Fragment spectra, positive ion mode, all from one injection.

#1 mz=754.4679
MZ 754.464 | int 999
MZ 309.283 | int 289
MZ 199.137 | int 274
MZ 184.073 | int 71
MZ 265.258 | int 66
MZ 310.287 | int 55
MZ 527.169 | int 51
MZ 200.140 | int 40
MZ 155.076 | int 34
Tentative composition C40H69NO10P+. Elutes at 544 s.

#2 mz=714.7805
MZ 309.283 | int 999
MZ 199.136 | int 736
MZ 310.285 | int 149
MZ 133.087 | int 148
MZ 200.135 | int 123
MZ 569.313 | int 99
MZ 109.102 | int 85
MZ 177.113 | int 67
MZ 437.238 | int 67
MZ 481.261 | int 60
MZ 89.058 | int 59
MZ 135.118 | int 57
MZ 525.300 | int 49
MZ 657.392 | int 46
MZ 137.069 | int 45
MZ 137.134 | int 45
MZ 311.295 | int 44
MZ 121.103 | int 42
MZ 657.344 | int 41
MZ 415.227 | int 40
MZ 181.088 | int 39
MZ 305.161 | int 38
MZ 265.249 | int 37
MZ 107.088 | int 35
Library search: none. No formula scored well. Fragments with one fitting formula: 135.118 C10H15+, 109.102 C8H13+, 89.058 C4H9O2+. Elutes at 529 s.

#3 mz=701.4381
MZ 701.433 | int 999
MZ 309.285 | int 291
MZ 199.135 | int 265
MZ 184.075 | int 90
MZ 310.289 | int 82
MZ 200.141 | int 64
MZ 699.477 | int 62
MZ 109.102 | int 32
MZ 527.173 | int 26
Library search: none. Ranked ion formulas (unconfirmed): C46H55F2N4+ (score 0.41, explains 83%); C43H56F3N4O+ (score 0.34, explains 83%). Fragments with one fitting formula: 109.102 C8H13+. Elutes at 566 s.

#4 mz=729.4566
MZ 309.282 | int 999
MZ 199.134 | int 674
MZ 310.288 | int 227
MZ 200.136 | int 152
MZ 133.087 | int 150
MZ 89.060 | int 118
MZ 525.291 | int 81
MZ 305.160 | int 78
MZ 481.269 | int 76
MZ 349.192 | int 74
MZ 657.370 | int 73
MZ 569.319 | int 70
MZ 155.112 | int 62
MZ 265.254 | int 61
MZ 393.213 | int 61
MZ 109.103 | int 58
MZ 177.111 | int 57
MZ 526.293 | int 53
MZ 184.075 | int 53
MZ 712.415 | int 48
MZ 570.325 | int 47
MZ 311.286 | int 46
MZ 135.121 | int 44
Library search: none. No formula scored well. Fragments with one fitting formula: 109.103 C8H13+, 89.060 C4H9O2+. Elutes at 529 s.

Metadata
Source given for the study: food fermentation metagenome
Instrument: maXis
Preparation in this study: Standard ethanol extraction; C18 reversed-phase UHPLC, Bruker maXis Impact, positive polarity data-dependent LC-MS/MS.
Food description: yogurt sample; oikos; Costco
Dose: 14 uL injection
Material: Yogurt_plain_NS_as_to_type_of_milk
Extract: ethanol
Method: maXis Impact, C18 RP-UHPLC, positive mode LC-MS/MS
Title: GFOP - Food - Plate4 fermented
Accession: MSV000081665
